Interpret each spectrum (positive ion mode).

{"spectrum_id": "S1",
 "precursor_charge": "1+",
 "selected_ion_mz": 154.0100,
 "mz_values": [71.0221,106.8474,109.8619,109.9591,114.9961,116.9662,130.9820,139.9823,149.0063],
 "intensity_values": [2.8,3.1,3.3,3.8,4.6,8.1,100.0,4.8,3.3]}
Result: Likely inorganic or metal-containing ion. (p = 0.80). Retention time: 3.0 min.

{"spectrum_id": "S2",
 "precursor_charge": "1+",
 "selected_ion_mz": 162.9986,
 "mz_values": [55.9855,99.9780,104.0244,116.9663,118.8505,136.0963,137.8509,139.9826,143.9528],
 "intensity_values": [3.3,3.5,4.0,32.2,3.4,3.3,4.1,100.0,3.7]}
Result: Likely inorganic or metal-containing ion. (p = 0.65). Retention time: 3.1 min.

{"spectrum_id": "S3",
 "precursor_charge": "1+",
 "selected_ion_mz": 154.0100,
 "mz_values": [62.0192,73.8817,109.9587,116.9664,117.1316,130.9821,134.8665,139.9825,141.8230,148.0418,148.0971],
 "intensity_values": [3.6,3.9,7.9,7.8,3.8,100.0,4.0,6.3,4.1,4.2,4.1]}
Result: Likely inorganic or metal-containing ion. (p = 0.80). Retention time: 3.1 min.

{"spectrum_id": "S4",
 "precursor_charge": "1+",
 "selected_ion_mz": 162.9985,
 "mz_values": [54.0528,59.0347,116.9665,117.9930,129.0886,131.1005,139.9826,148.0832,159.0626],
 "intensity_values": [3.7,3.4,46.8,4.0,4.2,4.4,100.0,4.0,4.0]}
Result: Likely inorganic or metal-containing ion. This scan alone may not settle the call. (p = 0.78). Retention time: 3.2 min.

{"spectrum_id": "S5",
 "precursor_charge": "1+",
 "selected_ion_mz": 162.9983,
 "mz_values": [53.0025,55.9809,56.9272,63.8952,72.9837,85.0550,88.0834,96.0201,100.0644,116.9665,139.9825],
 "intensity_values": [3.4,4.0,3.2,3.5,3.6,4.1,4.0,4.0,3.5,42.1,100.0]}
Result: Likely inorganic or metal-containing ion. (p = 0.65). Retention time: 3.3 min.

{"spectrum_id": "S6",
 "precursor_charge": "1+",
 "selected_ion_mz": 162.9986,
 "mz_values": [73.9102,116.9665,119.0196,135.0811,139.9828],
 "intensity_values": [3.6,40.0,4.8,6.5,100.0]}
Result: Likely inorganic or metal-containing ion. (p = 0.80). Retention time: 3.4 min.

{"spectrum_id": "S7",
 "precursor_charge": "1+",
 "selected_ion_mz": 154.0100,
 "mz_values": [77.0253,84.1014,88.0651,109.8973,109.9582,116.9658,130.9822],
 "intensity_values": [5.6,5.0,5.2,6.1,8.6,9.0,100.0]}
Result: Likely inorganic or metal-containing ion. (p = 0.80). Retention time: 3.5 min.

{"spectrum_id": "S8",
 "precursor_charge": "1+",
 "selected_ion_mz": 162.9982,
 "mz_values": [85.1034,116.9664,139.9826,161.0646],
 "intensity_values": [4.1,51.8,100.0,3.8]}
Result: Likely inorganic or metal-containing ion. This scan alone may not settle the call. (p = 0.78). Retention time: 3.5 min.

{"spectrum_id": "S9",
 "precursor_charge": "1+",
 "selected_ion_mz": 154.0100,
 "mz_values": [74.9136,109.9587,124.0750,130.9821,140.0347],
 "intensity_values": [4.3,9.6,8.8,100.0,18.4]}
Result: Likely inorganic or metal-containing ion. This scan alone may not settle the call. (p = 0.78). Retention time: 3.6 min.

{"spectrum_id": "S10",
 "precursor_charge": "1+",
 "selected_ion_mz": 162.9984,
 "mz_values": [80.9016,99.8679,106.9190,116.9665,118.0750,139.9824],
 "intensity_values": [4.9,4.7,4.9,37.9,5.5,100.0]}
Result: Likely inorganic or metal-containing ion. (p = 0.65). Retention time: 3.6 min.

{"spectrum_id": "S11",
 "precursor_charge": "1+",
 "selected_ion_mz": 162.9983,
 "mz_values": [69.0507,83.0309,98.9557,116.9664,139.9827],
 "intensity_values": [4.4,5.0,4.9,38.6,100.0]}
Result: Likely inorganic or metal-containing ion. (p = 0.65). Retention time: 3.7 min.

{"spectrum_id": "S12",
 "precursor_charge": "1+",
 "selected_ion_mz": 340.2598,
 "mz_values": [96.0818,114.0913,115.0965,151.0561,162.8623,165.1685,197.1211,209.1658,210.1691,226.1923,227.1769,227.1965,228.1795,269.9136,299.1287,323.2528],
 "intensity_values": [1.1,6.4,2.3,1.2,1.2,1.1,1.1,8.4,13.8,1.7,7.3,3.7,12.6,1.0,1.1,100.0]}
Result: Composition C18H34N3O3+; not identified further. This scan alone may not settle the call. Much of the strong signal is not assigned to this ion. Retention time: 3.9 min.

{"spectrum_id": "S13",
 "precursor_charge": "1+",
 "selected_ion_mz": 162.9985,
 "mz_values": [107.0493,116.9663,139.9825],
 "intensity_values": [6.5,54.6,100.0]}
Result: Likely inorganic or metal-containing ion. This scan alone may not settle the call. (p = 0.75). Retention time: 3.9 min.

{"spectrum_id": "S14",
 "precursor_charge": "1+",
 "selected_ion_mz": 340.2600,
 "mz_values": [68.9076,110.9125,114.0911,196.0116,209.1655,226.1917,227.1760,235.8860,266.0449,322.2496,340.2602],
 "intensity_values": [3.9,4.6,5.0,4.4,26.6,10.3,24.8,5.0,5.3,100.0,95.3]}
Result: Ion C18H34N3O3+, likely [M+H]+ of C18H33N3O3; structure open. (p = 0.90). Retention time: 4.0 min.
Chance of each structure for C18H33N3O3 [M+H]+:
- O=C1CCCCCNC(=O)CCCCCNC(=O)CCCCCN1, p=0.55
- something else, p=0.45
Peak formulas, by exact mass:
- 340.2602: C18H34N3O3+ (precursor)
- 322.2496: C18H32N3O2+
- 227.1760: C12H23N2O2+
- 226.1917: C12H24N3O+
- 209.1655: C12H21N2O+
- 114.0911: C6H12NO+

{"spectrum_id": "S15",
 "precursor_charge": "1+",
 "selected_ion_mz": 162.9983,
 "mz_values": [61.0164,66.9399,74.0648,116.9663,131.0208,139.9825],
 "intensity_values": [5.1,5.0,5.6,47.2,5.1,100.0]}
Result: Likely inorganic or metal-containing ion. (p = 0.65). Retention time: 4.0 min.

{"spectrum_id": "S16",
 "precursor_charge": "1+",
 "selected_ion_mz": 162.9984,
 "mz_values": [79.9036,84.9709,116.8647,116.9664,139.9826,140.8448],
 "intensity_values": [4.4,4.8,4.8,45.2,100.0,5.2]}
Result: Likely inorganic or metal-containing ion. (p = 0.65). Retention time: 4.1 min.

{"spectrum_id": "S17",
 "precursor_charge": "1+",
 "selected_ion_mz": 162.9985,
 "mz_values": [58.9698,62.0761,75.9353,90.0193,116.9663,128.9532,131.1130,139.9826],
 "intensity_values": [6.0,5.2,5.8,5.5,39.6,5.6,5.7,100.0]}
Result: Likely inorganic or metal-containing ion. (p = 0.65). Retention time: 4.2 min.

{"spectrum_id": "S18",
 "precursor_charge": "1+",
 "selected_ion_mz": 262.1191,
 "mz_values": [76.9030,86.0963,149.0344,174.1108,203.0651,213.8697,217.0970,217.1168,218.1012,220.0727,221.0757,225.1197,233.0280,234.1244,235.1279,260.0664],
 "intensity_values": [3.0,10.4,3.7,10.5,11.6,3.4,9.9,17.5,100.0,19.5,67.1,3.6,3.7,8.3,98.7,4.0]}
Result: Tentative composition C13H16N3O3+. Much of the strong signal is not assigned to this ion. Retention time: 4.3 min.

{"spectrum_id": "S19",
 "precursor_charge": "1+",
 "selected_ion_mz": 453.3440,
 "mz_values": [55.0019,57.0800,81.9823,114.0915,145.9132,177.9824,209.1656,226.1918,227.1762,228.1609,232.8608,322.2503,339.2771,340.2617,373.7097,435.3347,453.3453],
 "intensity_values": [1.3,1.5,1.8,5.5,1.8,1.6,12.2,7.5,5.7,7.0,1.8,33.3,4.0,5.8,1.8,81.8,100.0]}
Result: Ion C24H45N4O4+, likely [M+H]+ of C24H44N4O4; structure open. (p = 0.89). Retention time: 4.5 min.
Chance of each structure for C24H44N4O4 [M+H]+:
- O=C1CCCCCNC(=O)CCCCCNC(=O)CCCCCNC(=O)CCCCCN1, p=0.52
- something else, p=0.48
Peak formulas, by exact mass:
- 453.3453: C24H45N4O4+ (precursor)
- 435.3347: C24H43N4O3+
- 227.1762: C12H23N2O2+
- 226.1918: C12H24N3O+
- 209.1656: C12H21N2O+
- 114.0915: C6H12NO+

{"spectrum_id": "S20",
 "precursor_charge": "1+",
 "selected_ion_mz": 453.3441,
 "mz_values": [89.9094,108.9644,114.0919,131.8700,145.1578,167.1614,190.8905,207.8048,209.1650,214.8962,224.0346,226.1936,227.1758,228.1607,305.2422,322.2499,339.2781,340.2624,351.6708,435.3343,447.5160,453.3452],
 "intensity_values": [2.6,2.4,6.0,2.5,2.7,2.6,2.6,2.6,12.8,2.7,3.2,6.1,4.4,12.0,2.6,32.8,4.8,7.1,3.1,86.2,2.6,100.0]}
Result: Ion C24H45N4O4+, likely [M+H]+ of C24H44N4O4; structure open. (p = 0.88). Retention time: 4.6 min.
Chance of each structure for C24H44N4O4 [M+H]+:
- O=C1CCCCCNC(=O)CCCCCNC(=O)CCCCCNC(=O)CCCCCN1, p=0.51
- something else, p=0.49
Peak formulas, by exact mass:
- 453.3452: C24H45N4O4+ (precursor)
- 435.3343: C24H43N4O3+
- 322.2499: C18H32N3O2+
- 227.1758: C12H23N2O2+
- 209.1650: C12H21N2O+
- 114.0919: C6H12NO+

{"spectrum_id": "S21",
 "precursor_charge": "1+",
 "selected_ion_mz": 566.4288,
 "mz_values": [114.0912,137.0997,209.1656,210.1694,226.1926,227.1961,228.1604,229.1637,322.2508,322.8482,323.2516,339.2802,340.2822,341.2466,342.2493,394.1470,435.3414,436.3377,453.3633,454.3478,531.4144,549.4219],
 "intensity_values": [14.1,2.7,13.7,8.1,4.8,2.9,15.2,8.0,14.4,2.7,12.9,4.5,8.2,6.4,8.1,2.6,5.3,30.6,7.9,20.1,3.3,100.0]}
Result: Tentative composition C30H56N5O5+. This scan alone may not settle the call. Retention time: 4.9 min.

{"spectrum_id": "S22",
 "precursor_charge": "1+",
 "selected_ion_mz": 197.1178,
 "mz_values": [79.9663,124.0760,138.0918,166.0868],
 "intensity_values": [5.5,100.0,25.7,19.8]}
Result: Tentative composition C11H17O3+. This scan alone may not settle the call. Much of the strong signal is not assigned to this ion. Retention time: 5.3 min.

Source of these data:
Source given for the study: environmental samples
Study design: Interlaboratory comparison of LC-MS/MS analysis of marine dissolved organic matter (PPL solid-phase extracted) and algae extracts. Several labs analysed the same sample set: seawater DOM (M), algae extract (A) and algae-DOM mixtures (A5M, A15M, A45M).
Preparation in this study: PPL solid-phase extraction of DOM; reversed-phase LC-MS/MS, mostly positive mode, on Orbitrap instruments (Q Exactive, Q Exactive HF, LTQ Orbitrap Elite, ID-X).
Method: laboratory 4
Extract: PPL solid-phase extraction
Material: algae extract 5% in marine DOM
Data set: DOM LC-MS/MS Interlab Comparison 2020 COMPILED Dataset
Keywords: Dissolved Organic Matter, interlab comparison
